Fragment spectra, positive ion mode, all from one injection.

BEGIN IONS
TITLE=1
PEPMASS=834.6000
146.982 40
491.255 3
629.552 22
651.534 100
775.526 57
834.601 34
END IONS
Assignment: Tentative composition C46H86NNaO8P+. Class: Glycerophospholipids. (p = 0.59). tR 21.4 min.
Fragment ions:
- 146.982 C2H5NaO4P+
- 775.526 C43H77NaO8P+ (C3H9N lost)
- 834.601 C46H86NNaO8P+ (precursor)

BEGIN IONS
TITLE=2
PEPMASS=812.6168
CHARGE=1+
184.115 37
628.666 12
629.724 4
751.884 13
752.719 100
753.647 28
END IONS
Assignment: Composition C46H87NO8P+; not identified further. Some main peaks are unassigned, so the spectrum may be mixed. tR 21.9 min.

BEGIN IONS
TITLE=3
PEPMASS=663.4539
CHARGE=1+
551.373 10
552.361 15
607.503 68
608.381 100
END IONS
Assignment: Composition C42H64O4P+; not identified further. This scan alone may not settle the call. Some main peaks are unassigned, so the spectrum may be mixed. tR 21.1 min.

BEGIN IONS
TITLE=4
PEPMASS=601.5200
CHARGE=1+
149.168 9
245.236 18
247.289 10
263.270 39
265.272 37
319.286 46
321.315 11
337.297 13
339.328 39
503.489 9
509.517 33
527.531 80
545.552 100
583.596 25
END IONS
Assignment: Tentative composition C39H69O4+. Some main peaks are unassigned, so the spectrum may be mixed. tR 22.4 min.

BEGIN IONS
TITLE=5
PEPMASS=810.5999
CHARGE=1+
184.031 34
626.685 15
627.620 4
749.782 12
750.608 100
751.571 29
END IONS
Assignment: Tentative composition C46H85NO8P+. This scan alone may not settle the call. tR 20.8 min.

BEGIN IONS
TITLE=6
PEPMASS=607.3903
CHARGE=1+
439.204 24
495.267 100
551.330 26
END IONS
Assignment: Ion C38H56O4P+, likely [M+H]+ of C38H55O4P; structure open. Class: Organic phosphoric acids and derivatives. (p = 0.88). tR 21.1 min.
Structure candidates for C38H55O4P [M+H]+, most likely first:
- CC(C)(C)c1ccc(OP(=O)(Oc2ccc(C(C)(C)C)cc2C(C)(C)C)Oc2ccc(C(C)(C)C)cc2C(C)(C)C)cc1 (in silico) (16%)
- (2-tert-butylphenyl) bis(2,4-ditert-butylphenyl) phosphate, CC(C)(C)c1ccc(OP(=O)(Oc2ccccc2C(C)(C)C)Oc2ccc(C(C)(C)C)cc2C(C)(C)C)c(C(C)(C)C)c1 (4%)
- other (80%)
Fragment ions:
- 439.204 C26H32O4P+ (C12H24 lost)
- 495.267 C30H40O4P+ (C8H16 lost)
- 551.330 C34H48O4P+ (C4H8 lost)

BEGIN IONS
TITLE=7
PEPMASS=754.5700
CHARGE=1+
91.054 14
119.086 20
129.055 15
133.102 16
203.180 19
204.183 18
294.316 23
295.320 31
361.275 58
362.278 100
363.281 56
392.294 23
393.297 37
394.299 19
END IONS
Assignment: Fragments with one fitting formula: 133.102 C10H13+, 129.055 C6H9O3+, 119.086 C9H11+, 91.054 C7H7+. tR 21.8 min.

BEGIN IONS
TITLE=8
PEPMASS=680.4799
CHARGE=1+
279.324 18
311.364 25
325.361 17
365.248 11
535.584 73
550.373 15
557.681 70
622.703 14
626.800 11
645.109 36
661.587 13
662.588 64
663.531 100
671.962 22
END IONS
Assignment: Tentative composition C42H67NO4P+. This ion alone may not settle the call. Some main peaks are unassigned, so the spectrum may be mixed. tR 21.2 min.

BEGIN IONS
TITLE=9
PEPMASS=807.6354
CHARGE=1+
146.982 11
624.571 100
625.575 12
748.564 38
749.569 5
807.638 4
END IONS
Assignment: A weak lead: SM 40:2;O2, C45H89N2O6P, [M+Na]+. (p = 0.51). tR 22.2 min.
Fragment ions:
- 146.982 C2H5NaO4P+
- 748.564 C42H80NNaO6P+ (C3H9N lost)
- 807.638 C45H89N2NaO6P+ (precursor)

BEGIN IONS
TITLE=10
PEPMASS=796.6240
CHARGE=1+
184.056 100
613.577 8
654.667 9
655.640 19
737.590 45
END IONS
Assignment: Tentative composition C46H87NO7P+. This scan alone may not settle the call. Some main peaks are unassigned, so the spectrum may be mixed. tR 21.2 min.

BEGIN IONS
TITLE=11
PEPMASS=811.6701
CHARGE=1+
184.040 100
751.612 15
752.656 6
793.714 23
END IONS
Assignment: Probably SM 42:3;O2, C47H91N2O6P, as [M+H]+. This scan alone may not settle the call. (p = 0.78). tR 22.4 min.
Fragment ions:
- 184.040 C11H6NO2+
- 751.612 C44H84N2O5P+ (C3H8O lost)

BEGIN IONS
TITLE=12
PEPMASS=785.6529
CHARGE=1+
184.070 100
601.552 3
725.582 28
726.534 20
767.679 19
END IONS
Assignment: Tentative composition C45H90N2O6P+. tR 21.9 min.

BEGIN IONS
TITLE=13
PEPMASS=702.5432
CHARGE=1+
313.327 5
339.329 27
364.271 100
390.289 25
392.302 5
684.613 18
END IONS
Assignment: Composition C39H77NO7P+; not identified further. This scan alone may not settle the call. tR 21.7 min.

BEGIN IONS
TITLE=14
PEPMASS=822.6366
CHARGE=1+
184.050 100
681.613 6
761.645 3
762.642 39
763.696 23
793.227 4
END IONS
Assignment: Tentative composition C48H89NO7P+. This scan alone may not settle the call. (p = 0.70). tR 22.3 min.

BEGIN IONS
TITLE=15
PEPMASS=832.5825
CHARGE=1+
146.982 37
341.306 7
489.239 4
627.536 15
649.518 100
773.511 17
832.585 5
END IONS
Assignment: A weak lead: PC 38:4, C46H84NO8P, [M+Na]+. (p = 0.50). tR 20.7 min.
Fragment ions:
- 146.982 C2H5NaO4P+
- 341.306 C21H41O3+
- 773.511 C43H75NaO8P+ (C3H9N lost)
- 832.585 C46H84NNaO8P+ (precursor)

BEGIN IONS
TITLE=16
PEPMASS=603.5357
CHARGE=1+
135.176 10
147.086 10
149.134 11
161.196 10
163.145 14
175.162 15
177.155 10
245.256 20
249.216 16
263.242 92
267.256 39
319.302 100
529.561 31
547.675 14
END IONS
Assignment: Tentative composition C39H71O4+. tR 21.2 min.

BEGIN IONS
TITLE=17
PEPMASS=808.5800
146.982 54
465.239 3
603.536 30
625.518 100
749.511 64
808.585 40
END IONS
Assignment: Tentative composition C44H84NNaO8P+. Class: Glycerophospholipids. (p = 0.64). tR 20.8 min.
Fragment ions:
- 146.982 C2H5NaO4P+
- 749.511 C41H75NaO8P+ (C3H9N lost)
- 808.585 C44H84NNaO8P+ (precursor)

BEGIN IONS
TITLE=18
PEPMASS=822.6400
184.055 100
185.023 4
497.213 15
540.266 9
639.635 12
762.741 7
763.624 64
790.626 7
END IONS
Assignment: Tentative composition C48H89NO7P+. This scan alone may not settle the call. Some main peaks are unassigned, so the spectrum may be mixed. tR 21.6 min.

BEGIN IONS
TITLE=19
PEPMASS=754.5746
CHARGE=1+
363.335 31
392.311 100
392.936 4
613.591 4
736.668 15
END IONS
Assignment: Composition C43H81NO7P+; not identified further. This scan alone may not settle the call. tR 22.4 min.

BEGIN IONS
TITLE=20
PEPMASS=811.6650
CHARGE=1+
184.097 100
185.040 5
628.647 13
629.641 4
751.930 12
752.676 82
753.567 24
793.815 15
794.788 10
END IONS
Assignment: Tentative composition C47H92N2O6P+. This scan alone may not settle the call. tR 22.1 min.

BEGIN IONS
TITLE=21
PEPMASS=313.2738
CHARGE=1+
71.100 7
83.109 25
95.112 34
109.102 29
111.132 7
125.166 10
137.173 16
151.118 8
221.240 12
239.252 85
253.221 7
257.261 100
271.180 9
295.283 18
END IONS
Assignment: Composition C19H37O3+; not identified further. This scan alone may not settle the call. Some main peaks are unassigned, so the spectrum may be mixed. tR 22.4 min.

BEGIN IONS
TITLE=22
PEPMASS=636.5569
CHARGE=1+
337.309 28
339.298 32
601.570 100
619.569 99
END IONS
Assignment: Tentative composition C39H74NO5+. This scan alone may not settle the call. Some main peaks are unassigned, so the spectrum may be mixed. tR 22.4 min.

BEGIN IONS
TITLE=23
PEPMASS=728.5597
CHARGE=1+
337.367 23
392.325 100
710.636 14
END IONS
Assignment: Composition C41H79NO7P+; not identified further. This scan alone may not settle the call. tR 22.0 min.

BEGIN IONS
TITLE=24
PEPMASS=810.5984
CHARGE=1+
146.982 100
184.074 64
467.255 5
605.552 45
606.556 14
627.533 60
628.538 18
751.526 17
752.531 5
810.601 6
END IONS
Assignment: Tentative composition C44H86NNaO8P+. This scan alone may not settle the call. (p = 0.87). tR 21.9 min.
Fragment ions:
- 146.982 C2H5NaO4P+
- 467.255 C23H41NaO6P+
- 605.552 C39H73O4+
- 751.526 C41H77NaO8P+ (C3H9N lost)
- 810.601 C44H86NNaO8P+ (precursor)

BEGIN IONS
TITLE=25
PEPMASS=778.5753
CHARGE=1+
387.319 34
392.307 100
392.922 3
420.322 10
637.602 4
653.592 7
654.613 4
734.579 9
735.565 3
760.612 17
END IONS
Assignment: Composition C45H81NO7P+; not identified further. Class: Glycerophospholipids. This scan alone may not settle the call. (p = 0.98). tR 22.4 min.

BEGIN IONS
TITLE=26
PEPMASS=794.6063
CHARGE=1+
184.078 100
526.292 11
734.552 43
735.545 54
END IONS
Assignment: Composition C46H85NO7P+; not identified further. Some main peaks are unassigned, so the spectrum may be mixed. tR 21.6 min.

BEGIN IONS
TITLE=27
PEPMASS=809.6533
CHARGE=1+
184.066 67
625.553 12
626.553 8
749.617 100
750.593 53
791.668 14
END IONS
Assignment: Tentative composition C47H90N2O6P+. This scan alone may not settle the call. tR 21.2 min.

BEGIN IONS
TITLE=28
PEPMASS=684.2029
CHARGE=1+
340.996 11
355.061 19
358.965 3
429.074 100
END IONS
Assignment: Reads as siloxane background ion. This scan alone may not settle the call. (p = 0.93). tR 21.7 min.

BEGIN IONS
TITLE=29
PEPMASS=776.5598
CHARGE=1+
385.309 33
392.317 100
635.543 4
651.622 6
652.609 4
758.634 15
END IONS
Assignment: Composition C45H79NO7P+; not identified further. Class: Glycerophospholipids. This scan alone may not settle the call. (p = 0.97). tR 21.4 min.
Fragment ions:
- 392.317 C24H42NO3+

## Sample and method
MS platform: LTQ Velos ETD
Sample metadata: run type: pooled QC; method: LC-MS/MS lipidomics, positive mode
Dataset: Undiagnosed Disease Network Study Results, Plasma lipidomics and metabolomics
